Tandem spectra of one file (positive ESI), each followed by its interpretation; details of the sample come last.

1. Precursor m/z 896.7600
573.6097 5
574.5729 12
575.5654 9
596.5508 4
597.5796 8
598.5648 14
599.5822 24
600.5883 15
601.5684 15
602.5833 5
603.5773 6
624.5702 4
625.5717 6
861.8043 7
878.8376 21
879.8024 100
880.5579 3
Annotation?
Tentative composition C57H102NO6+. A better scan would help confirm this. Much of the strong signal is not assigned to this ion. RT = 67.8 min

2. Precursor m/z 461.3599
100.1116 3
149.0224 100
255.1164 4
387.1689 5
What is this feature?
Ion C29H49O4+, likely [M+H]+ of C29H48O4; structure open. Likely class: Benzene and substituted derivatives. (p = 0.91). RT = 66.8 min.
Possible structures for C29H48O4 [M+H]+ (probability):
1-O-decyl 2-O-undecyl benzene-1,2-dicarboxylate, CCCCCCCCCCCOC(=O)c1ccccc1C(=O)OCCCCCCCCCC (0.16)
2-henicosoxycarbonylbenzoic acid, CCCCCCCCCCCCCCCCCCCCCOC(=O)c1ccccc1C(=O)O (0.10)
2-O-heptan-2-yl 1-O-tetradecyl benzene-1,2-dicarboxylate, CCCCCCCCCCCCCCOC(=O)c1ccccc1C(=O)OC(C)CCCCC (0.03)
other (0.71)
Fragment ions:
149.0224 = C8H5O3+

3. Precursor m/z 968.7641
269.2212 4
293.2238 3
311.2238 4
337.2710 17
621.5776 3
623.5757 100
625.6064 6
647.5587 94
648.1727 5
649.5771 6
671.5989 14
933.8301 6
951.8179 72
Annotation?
Ion C63H102NO6+, likely [M+NH4]+ of C63H98O6; structure open. (p = 0.84). RT = 67.4 min.
Fragment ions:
671.5989 = C47H77NO+•
647.5587 = C41H75O5+
623.5757 = C43H75O2+
337.2710 = C21H37O3+

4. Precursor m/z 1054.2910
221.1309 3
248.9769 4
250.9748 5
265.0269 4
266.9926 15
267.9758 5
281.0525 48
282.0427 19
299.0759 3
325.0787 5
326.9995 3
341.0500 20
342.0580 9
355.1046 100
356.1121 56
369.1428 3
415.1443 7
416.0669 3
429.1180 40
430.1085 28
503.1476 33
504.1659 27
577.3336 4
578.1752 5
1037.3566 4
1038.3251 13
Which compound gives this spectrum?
Likely siloxane background ion. A better scan would help confirm this. (p = 0.93). RT = 67.4 min

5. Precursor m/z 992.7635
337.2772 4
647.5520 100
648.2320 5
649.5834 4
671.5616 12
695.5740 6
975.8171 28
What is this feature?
Tentative composition C65H102NO6+. RT = 67.0 min.
Fragment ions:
695.5740 = C49H75O2+
671.5616 = C46H73NO2+•
647.5520 = C48H71+

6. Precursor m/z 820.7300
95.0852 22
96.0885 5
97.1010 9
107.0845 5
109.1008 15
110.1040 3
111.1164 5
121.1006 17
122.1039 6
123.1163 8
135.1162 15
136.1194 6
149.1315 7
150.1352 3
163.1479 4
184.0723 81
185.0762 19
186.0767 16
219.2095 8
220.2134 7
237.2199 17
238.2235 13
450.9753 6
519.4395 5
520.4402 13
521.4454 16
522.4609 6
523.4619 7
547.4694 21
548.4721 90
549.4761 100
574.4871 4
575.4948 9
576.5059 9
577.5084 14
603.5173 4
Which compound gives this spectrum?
Low-mass fragments fit 149.1315 C11H17+, 135.1162 C10H15+, 123.1163 C9H15+, 121.1006 C9H13+, 111.1164 C8H15+, 109.1008 C8H13+, 97.1010 C7H13+, 95.0852 C7H11+. No formula scored well. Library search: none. RT = 67.7 min

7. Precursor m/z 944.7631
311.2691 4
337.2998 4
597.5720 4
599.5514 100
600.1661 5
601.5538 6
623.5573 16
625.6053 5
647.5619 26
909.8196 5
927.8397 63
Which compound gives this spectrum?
Tentative composition C61H102NO6+. A better scan would help confirm this. (p = 0.80). RT = 67.7 min.
Fragment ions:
647.5619 = C44H73NO2+•
623.5573 = C39H75O5+
599.5514 = C44H71+

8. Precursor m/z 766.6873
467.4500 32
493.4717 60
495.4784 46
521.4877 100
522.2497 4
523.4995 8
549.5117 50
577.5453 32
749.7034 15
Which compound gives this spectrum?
Tentative composition C47H92NO6+. RT = 67.6 min

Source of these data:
Species: Mus musculus
MS platform: LTQ Orbitrap Velos
Time: 4 days
Material: lung
Method: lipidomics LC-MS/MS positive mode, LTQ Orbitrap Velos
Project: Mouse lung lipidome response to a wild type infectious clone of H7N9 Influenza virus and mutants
